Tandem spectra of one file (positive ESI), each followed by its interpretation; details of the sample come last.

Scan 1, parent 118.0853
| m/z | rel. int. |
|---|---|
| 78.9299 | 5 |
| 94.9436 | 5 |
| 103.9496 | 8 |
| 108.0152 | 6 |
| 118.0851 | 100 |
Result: Tentative composition C5H12NO2+. Retention 9.3 min.

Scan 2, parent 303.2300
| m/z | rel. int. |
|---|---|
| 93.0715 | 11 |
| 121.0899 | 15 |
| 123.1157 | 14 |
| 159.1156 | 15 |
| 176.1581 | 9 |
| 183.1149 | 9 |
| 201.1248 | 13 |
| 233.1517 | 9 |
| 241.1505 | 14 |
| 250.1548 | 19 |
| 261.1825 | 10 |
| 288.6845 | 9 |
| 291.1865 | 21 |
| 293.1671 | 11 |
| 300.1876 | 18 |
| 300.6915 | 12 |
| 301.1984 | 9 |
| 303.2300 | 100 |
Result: Tentative composition C20H31O2+. Retention 9.2 min.

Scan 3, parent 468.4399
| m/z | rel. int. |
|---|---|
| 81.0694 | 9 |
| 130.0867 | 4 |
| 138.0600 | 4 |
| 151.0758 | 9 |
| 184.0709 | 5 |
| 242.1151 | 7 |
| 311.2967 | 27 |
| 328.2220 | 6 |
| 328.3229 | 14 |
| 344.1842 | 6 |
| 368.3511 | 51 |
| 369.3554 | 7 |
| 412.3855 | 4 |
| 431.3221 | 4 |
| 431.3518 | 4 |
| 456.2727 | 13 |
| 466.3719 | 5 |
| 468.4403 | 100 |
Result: Tentative composition C29H58NO3+. Retention 9.3 min.

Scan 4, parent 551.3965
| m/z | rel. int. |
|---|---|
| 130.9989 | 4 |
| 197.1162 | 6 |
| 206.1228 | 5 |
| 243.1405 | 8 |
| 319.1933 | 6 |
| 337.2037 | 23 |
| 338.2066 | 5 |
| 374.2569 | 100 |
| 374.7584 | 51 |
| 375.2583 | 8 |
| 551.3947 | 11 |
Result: Tentative composition C31H56N2O4P+. This ion alone may not settle the call. Retention 9.2 min.

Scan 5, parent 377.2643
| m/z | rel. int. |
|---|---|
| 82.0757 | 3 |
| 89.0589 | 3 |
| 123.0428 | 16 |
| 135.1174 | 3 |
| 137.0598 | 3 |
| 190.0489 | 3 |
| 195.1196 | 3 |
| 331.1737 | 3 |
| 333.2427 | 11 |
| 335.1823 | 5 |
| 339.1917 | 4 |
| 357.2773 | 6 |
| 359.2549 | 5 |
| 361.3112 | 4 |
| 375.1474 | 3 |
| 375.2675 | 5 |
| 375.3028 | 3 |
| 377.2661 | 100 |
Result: Composition C21H38NaO4+; not identified further. This scan alone may not settle the call. Retention 9.3 min.

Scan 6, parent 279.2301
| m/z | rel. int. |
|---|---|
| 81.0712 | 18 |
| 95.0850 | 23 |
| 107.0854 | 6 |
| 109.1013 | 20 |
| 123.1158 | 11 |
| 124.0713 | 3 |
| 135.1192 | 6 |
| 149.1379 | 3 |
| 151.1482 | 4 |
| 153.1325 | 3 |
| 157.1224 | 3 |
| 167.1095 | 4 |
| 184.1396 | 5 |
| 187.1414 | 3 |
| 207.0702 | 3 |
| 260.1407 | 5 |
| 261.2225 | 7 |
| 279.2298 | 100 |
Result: Composition C18H31O2+; not identified further. Retention 9.3 min.

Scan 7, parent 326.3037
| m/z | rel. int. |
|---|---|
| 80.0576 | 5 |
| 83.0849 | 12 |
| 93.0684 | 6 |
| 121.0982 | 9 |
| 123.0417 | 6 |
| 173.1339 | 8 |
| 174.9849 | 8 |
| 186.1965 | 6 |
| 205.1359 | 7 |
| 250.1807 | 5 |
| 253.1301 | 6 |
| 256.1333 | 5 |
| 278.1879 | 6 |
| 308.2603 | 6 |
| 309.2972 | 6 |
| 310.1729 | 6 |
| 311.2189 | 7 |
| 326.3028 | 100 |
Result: Composition C20H40NO2+; not identified further. Retention 9.2 min.

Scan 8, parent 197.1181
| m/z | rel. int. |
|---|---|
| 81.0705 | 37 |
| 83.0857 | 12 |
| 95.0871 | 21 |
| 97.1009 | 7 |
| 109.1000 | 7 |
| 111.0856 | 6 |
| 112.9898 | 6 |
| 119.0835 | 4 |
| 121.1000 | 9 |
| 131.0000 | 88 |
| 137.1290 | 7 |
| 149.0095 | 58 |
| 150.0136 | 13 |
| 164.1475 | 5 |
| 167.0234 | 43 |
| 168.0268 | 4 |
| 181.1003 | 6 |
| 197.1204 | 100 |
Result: Low-mass fragments fit 121.1000 C9H13+, 97.1009 C7H13+, 83.0857 C6H11+, 81.0705 C6H9+. No confident formula. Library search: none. Retention 9.2 min.

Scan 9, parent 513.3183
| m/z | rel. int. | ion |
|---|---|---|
| 109.1020 | 3 |  |
| 135.1151 | 3 |  |
| 142.0249 | 57 | C6H6O4+• |
| 147.1160 | 6 | C11H15+ |
| 155.0080 | 3 |  |
| 161.1302 | 3 |  |
| 243.2121 | 3 |  |
| 247.0566 | 5 |  |
| 341.3037 | 100 | C21H41O3+ |
| 342.3076 | 17 |  |
| 369.3502 | 24 |  |
| 370.3527 | 12 |  |
| 477.2980 | 12 |  |
| 495.3097 | 13 |  |
| 510.3669 | 4 |  |
Result: Tentatively the lipid LPG 18:0 (C24H49O9P, [M+H]+). Retention 9.2 min.

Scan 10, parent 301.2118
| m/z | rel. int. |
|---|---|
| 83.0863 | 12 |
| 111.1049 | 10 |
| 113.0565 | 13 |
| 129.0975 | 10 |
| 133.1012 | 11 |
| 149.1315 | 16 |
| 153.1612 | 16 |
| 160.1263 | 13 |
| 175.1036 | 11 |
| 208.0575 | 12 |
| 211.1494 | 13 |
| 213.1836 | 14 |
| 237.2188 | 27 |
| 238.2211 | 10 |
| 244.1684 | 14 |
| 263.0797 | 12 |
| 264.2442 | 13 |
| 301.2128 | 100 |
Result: Composition C18H30NaO2+; not identified further. This ion alone may not settle the call. Retention 9.3 min.

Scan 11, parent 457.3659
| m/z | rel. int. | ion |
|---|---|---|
| 95.0842 | 10 | C7H11+ |
| 119.0859 | 12 | C9H11+ |
| 121.1019 | 14 |  |
| 147.1142 | 8 |  |
| 175.1470 | 10 | C13H19+ |
| 189.1615 | 21 | C14H21+ |
| 191.1770 | 100 | C14H23+ |
| 192.1783 | 14 |  |
| 203.1782 | 86 | C15H23+ |
| 207.1771 | 9 |  |
| 217.1983 | 11 |  |
| 221.1924 | 8 |  |
| 249.1837 | 40 | C16H25O2+ |
| 250.1797 | 12 |  |
| 393.3636 | 11 |  |
| 439.3571 | 97 | C30H47O2+ (loss of H2O) |
| 440.3533 | 14 |  |
| 455.3669 | 8 |  |
Result: [M+H]+ of C30H48O3; a weak lead is Oleanolic acid, CC1(C)CCC2(C(=O)O)CCC3(C)C(=CCC4C5(C)CCC(O)C(C)(C)C5CCC43C)C2C1 or something close to it. Likely class: Prenol lipids. Retention 9.3 min.
Candidates for C30H48O3 [M+H]+, with the chance of each: 0.20 Oleanolic acid, CC1(C)CCC2(C(=O)O)CCC3(C)C(=CCC4C5(C)CCC(O)C(C)(C)C5CCC43C)C2C1 | 0.12 Ursolic acid, CC1CCC2(C(=O)O)CCC3(C)C(=CCC4C5(C)CCC(O)C(C)(C)C5CCC43C)C2C1C | 0.07 Katonic acid, CC1(C(=O)O)CCC2(C)CCC3(C)C(=CCC4C5(C)CCC(O)C(C)(C)C5CCC43C)C2C1 | 0.05 Ursolic acid (Malol), CC1CC(C(=O)O)C2CCC3(C)C(=CCC4C5(C)CCC(O)C(C)(C)C5CCC43C)C2C1C | 0.05 Oleanolic Acid (Caryophyllin), CC1(C)CC(C(=O)O)C2CCC3(C)C(=CCC4C5(C)CCC(O)C(C)(C)C5CCC43C)C2C1 | 0.51 other

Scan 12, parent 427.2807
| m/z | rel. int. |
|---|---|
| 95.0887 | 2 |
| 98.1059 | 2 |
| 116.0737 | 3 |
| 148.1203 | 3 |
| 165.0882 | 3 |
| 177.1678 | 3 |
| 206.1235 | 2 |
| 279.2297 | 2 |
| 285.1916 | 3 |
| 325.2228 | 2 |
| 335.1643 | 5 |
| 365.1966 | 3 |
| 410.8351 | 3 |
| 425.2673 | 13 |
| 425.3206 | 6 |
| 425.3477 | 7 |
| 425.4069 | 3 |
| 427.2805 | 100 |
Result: Tentative composition C25H40NaO4+. This ion alone may not settle the call. Retention 9.2 min.

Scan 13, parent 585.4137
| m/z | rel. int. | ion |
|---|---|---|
| 121.1001 | 12 | C9H13+ |
| 145.0481 | 48 | C6H9O4+ |
| 161.1297 | 23 |  |
| 163.1451 | 13 |  |
| 175.1459 | 32 | C13H19+ |
| 177.1623 | 12 | C13H21+ |
| 201.1647 | 13 |  |
| 203.1793 | 18 | C15H23+ |
| 205.1947 | 10 | C15H25+ |
| 207.1740 | 17 | C14H23O+ |
| 217.1938 | 24 | C16H25+ |
| 223.1654 | 13 |  |
| 405.3427 | 12 |  |
| 423.3602 | 67 | C30H47O+ |
| 424.3618 | 25 |  |
| 441.3714 | 100 | C30H49O2+ |
| 442.3706 | 26 |  |
| 585.4105 | 13 | C36H57O6+ precursor |
Result: Tentative composition C36H57O6+. Retention 9.3 min.

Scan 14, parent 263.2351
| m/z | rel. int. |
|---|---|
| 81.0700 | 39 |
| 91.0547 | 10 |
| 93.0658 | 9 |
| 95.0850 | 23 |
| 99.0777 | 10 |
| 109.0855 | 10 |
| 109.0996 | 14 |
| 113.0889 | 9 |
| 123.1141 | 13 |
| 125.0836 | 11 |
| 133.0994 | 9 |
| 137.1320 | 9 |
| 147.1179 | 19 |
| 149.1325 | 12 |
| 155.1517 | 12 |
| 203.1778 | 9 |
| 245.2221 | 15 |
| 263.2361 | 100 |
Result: Composition C18H31O+; not identified further. Retention 9.2 min.

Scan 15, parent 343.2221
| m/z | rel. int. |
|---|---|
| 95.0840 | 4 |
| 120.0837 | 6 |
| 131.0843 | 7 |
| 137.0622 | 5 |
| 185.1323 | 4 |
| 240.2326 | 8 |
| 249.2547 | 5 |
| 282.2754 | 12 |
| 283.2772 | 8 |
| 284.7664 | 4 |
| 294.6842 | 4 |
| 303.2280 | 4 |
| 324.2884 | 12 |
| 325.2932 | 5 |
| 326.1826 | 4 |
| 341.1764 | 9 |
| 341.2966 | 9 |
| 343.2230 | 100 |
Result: Low-mass fragments fit 131.0843 C10H11+. No confident formula. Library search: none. Retention 9.3 min.

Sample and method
Source: Mus musculus
Mass spectrometer: maXis
Antibiotics: none
Method: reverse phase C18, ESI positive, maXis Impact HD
Strain: C57Bl/6
Time: 6 months
Treatment: normal chow diet
Genotype: wild type
Material: feces
Extract: ethanol-water (9:1)
Title: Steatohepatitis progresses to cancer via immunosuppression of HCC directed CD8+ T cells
